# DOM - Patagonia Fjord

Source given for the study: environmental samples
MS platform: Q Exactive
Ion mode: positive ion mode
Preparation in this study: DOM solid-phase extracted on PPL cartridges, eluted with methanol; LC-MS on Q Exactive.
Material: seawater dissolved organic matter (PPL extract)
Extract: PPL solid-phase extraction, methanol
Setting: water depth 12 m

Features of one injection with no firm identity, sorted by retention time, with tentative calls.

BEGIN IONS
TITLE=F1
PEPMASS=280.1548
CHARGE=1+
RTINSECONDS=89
99.0442 1 C5H7O2+ loss of C10H15NO2
149.0235 1 C8H5O3+ loss of C7H17NO
162.0915 1 C10H12NO+ loss of C5H10O3
163.0869 1
180.1020 1 C10H14NO2+ loss of C5H8O2
181.0865 1 C10H13O3+ loss of C5H9NO
192.1019 1 C11H14NO2+ loss of C4H8O2
194.1181 1 C11H16NO2+ loss of C4H6O2
206.1178 1 C12H16NO2+ loss of C3H6O2
216.1029 1 C13H14NO2+ loss of C2H8O2
216.1381 1 C14H18NO+ loss of CH2O2 + H2O
220.1333 1 C13H18NO2+ loss of C2H4O2
227.0917 1
234.1118 1 C13H16NO3+ loss of C2H6O
234.1485 2 C14H20NO2+ loss of CH2O2
244.0973 1
244.1345 1
262.0674 1
262.1042 2
262.1451 3
263.0995 1
280.1551 100 precursor
END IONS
Composition C15H22NO4+; not identified further.

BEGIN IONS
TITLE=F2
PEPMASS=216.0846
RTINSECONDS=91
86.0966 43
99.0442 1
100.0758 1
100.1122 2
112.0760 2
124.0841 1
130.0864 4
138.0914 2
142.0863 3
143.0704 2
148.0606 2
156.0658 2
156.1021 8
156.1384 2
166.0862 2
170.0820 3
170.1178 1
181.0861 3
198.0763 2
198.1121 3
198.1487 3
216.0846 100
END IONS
Small ions: 148.0606 C5H10NO4+, 130.0864 C6H12NO2+, 86.0966 C5H12N+. Commonly read as 86.0966 (leucine or isoleucine immonium), though other structures fit. Candidate ion formulas, none certain: C7H15NNaO5+ (52% of fragment height). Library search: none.

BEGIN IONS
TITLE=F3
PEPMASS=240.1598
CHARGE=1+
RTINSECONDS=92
86.0966 2 C5H12N+ loss of C8H10O3
89.0599 7
99.0444 1 C5H7O2+ loss of C8H15NO
107.0704 1 C4H11O3+ loss of C9H11N
133.0860 5
150.0915 1 C9H12NO+ loss of C4H10O2
154.1228 3 C9H16NO+ loss of C4H6O2
167.0705 1 C9H11O3+ loss of C4H11N
177.1126 1
178.0859 1 C10H12NO2+ loss of C3H10O
180.1385 2 C11H18NO+ loss of C2H4O2
182.1178 1 C10H16NO2+ loss of C3H6O
194.0810 2
194.1178 1 C11H16NO2+ loss of C2H6O
194.1538 1 C12H20NO+ loss of CH2O2
195.1230 14
204.0648 1
222.0757 3
222.1103 2
222.1483 4 C13H20NO2+ loss of H2O
223.1093 1
240.1596 100 precursor
END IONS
Tentative composition C13H22NO3+. This scan alone may not settle the call.

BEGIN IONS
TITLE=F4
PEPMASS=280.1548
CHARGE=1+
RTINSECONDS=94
101.0598 1 C5H9O2+ loss of C10H13NO2
111.0806 1 C7H11O+ loss of C8H11NO3
134.0966 1 C9H12N+ loss of C6H10O4
149.0235 1 C8H5O3+ loss of C7H17NO
163.0874 1
176.1073 1 C11H14NO+ loss of C4H8O3
178.0868 1 C10H12NO2+ loss of C5H10O2
192.1021 1 C11H14NO2+ loss of C4H8O2
194.1175 1 C11H16NO2+ loss of C4H6O2
216.1385 1 C14H18NO+ loss of CH2O2 + H2O
218.1186 1 C13H16NO2+ loss of C2H6O2
220.0976 1 C12H14NO3+ loss of C3H8O
220.1324 1 C13H18NO2+ loss of C2H4O2
234.1486 2 C14H20NO2+ loss of CH2O2
235.1082 1
244.0977 1
244.1345 1
262.0720 1
262.1045 3
262.1453 2
263.1023 1
280.1551 100 precursor
END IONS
Composition C15H22NO4+; not identified further.

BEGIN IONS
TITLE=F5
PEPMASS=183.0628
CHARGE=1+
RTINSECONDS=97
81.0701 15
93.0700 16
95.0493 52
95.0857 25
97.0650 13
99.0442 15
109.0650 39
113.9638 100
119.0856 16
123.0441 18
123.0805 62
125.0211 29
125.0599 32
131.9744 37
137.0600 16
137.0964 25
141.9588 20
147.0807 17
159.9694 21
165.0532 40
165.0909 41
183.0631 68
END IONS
Tentative composition C7H12NaO4+. This scan alone may not settle the call.

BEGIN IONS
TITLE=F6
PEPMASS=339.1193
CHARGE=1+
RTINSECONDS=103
161.0964 6 C11H13O+ loss of C4H6N2O6
204.1026 6 C12H14NO2+ loss of C3H5NO5
206.0812 6 C11H12NO3+ loss of C4H7NO4
215.0700 7 C13H11O3+ loss of C2H8N2O4
232.0975 7 C13H14NO3+ loss of C2H5NO4
258.0775 5
259.1074 8 C14H15N2O3+ loss of CH4O4
275.1005 19 C11H17NO7+•
275.1393 5
276.0872 8 C14H14NO5+ loss of CH5NO2
277.1187 9 C14H17N2O4+ loss of CH2O3
279.0979 9 C13H15N2O5+ loss of C2H4O2
293.1122 22
295.1305 7
303.0958 16
303.1327 10
304.0825 6 C15H14NO6+ loss of H2O + NH3
321.1078 71 C15H17N2O6+ loss of H2O
321.1453 26
322.0941 14
322.1340 6
339.1174 100 precursor
END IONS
C15H19N2O7+; most likely C15H18N2O7 as [M+H]+. No structure assigned.

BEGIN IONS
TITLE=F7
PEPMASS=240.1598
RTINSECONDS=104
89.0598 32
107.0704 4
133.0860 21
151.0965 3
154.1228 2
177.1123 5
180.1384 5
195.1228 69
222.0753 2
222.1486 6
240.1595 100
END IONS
Tentative composition C13H22NO3+. This scan alone may not settle the call.

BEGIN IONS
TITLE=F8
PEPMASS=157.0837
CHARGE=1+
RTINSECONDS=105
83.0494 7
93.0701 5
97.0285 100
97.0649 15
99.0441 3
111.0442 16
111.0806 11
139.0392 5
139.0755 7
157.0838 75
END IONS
Small ions: 111.0442 C6H7O2+, 97.0285 C5H5O2+, 83.0494 C5H7O+. Formula: undetermined. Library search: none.

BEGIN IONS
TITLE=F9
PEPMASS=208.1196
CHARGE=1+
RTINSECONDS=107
84.9599 2
99.0442 2
113.0598 1
127.0752 1
138.0662 4 C6H8N3O+ loss of C3H6N2
147.0684 1
148.0754 1
148.1121 2
149.0597 2
150.0913 1
156.0765 1
162.0913 5
165.0773 3 C7H9N4O+ loss of C2H5N
172.1118 1
180.1015 1
190.0497 1
190.0856 8 C9H10N4O+•
190.1221 5
192.0879 1
193.0959 20 C8H11N5O+•
195.0871 1
208.1189 100 precursor
END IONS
Tentative composition C9H14N5O+.
Chance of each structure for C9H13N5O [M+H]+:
2-(dimethylamino)-3,7-dimethylpurin-6-one, CN(C)c1nc(=O)c2c(ncn2C)n1C, p=9%
2-(dimethylamino)-1,9-dimethylpurin-6-one, CN(C)c1nc2c(ncn2C)c(=O)n1C, p=6%
other, p=85%

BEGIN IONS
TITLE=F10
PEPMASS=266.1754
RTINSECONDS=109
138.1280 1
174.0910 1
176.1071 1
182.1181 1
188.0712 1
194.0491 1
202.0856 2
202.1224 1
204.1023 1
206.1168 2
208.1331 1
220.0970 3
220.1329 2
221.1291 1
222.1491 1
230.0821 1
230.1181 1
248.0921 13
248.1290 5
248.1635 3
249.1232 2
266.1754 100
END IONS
Tentative composition C15H24NO3+. This scan alone may not settle the call.

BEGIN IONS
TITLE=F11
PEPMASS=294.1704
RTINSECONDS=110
99.0442 1 C5H7O2+ loss of C11H17NO2
157.0496 1 C7H9O4+ loss of C9H15N
161.0960 1 C11H13O+ loss of C5H11NO3
181.0862 1 C10H13O3+ loss of C6H11NO
203.1066 1 C13H15O2+ loss of C3H9NO2
221.1167 3 C13H17O3+ loss of C3H7NO
223.0967 1 C12H15O4+ loss of C4H9N
230.0816 1
234.1127 1 C13H16NO3+ loss of C3H8O
234.1499 1 C14H20NO2+ loss of C2H4O2
241.1075 2
248.0909 2
248.1490 1
249.1250 1
258.1131 1
258.1502 1
259.1161 1
276.0861 2
276.1260 4
276.1607 3
277.1192 2
294.1709 100 precursor
END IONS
Tentative composition C16H24NO4+.

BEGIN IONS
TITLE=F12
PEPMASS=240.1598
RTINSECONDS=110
86.0966 2 C5H12N+ loss of C8H10O3
89.0598 21
99.0441 1
107.0703 2 C4H11O3+ loss of C9H11N
133.0860 12
151.0966 2
154.1228 4 C9H16NO+ loss of C4H6O2
167.0706 2 C9H11O3+ loss of C4H11N
177.1123 3
180.1013 1
180.1384 6 C11H18NO+ loss of C2H4O2
194.0805 1
195.1229 39
222.0760 3
222.1107 2
222.1485 6 C13H20NO2+ loss of H2O
240.1595 100 precursor
END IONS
C13H22NO3+; most likely C13H21NO3 as [M+H]+. No structure assigned. This scan alone may not settle the call.

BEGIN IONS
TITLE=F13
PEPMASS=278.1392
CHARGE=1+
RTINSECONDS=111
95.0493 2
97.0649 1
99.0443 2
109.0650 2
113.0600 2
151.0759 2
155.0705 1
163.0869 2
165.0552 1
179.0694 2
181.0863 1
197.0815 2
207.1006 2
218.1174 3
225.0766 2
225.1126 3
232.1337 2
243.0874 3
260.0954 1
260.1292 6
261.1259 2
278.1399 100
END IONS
Reads as calcium adduct ion (CaC12H25NO2Na+).

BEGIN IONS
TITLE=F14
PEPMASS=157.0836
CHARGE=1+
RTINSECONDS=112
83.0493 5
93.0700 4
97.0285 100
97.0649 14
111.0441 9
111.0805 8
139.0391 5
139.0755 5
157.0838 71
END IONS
Tentative composition C6H14NaO3+. This ion alone may not settle the call.

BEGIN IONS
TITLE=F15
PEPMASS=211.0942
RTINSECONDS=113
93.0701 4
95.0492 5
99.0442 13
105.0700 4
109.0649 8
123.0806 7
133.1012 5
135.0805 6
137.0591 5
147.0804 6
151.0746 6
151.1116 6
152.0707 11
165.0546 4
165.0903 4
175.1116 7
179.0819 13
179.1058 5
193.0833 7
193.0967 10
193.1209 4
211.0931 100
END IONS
Tentative composition C9H16NaO4+. This scan alone may not settle the call.

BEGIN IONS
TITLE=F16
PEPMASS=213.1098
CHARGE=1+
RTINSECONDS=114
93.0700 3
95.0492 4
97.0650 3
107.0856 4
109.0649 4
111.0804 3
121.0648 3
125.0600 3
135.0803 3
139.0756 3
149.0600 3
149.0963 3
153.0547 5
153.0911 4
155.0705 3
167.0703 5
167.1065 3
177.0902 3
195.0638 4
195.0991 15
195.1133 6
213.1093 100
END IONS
Neutral losses: H2O to 195.0991. Small ions: 167.0703 C9H11O3+, 155.0705 C8H11O3+, 153.0547 C8H9O3+, 139.0756 C8H11O2+. Formula: undetermined. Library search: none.

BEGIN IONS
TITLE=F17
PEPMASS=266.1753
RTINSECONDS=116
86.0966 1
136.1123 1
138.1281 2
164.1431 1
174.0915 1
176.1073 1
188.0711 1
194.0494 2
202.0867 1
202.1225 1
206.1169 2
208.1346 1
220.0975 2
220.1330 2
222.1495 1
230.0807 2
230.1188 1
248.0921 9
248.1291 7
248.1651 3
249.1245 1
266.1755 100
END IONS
Tentative composition C15H24NO3+. This scan alone may not settle the call.

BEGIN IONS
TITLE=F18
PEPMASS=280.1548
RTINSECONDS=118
99.0440 1 C5H7O2+ loss of C10H15NO2
134.0964 1 C9H12N+ loss of C6H10O4
164.0704 2 C9H10NO2+ loss of C6H12O2
180.1019 1 C10H14NO2+ loss of C5H8O2
182.1176 1 C10H16NO2+ loss of C5H6O2
185.0445 1
192.1022 1 C11H14NO2+ loss of C4H8O2
216.1026 1 C13H14NO2+ loss of C2H8O2
216.1388 1 C14H18NO+ loss of CH2O2 + H2O
220.1330 2 C13H18NO2+ loss of C2H4O2
227.0919 1
234.0768 1
234.1111 1
234.1489 3 C14H20NO2+ loss of CH2O2
244.0967 1
244.1331 1 C15H18NO2+ loss of 2 H2O
262.0716 1
262.1086 4
262.1447 4 C15H20NO3+ loss of H2O
262.1809 1
263.1012 1
280.1548 100 precursor
END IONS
Composition C15H22NO4+; not identified further.

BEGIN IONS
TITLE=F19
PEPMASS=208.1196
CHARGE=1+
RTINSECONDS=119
84.9599 1
138.0662 4 C6H8N3O+ loss of C3H6N2
148.1119 1
152.0821 1
156.0771 1
162.0913 3
164.0700 1
164.0928 1
165.0773 4 C7H9N4O+ loss of C2H5N
166.0725 5 C6H8N5O+ loss of C3H6
178.0723 1
179.0563 1
190.0855 6 C9H10N4O+•
190.1220 2
192.0883 1
193.0959 21 C8H11N5O+•
208.1184 100 precursor
END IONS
Tentative composition C9H14N5O+.
Chance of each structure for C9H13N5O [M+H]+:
2-(dimethylamino)-3,7-dimethylpurin-6-one, CN(C)c1nc(=O)c2c(ncn2C)n1C, p=10%
2-(dimethylamino)-1,9-dimethylpurin-6-one, CN(C)c1nc2c(ncn2C)c(=O)n1C, p=6%
other, p=84%

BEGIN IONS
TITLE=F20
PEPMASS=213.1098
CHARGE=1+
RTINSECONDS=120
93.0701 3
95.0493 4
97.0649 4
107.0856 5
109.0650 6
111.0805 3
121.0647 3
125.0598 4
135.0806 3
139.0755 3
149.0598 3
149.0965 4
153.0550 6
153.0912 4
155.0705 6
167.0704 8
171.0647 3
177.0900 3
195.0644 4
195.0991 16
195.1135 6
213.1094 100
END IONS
Neutral losses: H2O to 195.0991. Small ions: 167.0704 C9H11O3+, 155.0705 C8H11O3+, 153.0550 C8H9O3+, 139.0755 C8H11O2+. Formula: undetermined. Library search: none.

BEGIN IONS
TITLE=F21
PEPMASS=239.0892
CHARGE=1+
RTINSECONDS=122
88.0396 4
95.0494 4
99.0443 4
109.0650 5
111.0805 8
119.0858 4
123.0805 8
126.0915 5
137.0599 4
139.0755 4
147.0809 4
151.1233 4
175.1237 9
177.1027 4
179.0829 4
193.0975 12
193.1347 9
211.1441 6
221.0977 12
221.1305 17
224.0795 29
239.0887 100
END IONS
Composition C10H16NaO5+; not identified further. This ion alone may not settle the call.

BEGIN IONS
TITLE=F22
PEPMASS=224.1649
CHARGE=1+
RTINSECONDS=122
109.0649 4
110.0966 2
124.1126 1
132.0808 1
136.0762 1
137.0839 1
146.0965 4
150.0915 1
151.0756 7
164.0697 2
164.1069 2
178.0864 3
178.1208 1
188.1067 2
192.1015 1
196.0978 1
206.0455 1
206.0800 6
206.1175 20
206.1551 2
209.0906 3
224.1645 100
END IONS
Tentative composition C13H22NO2+.
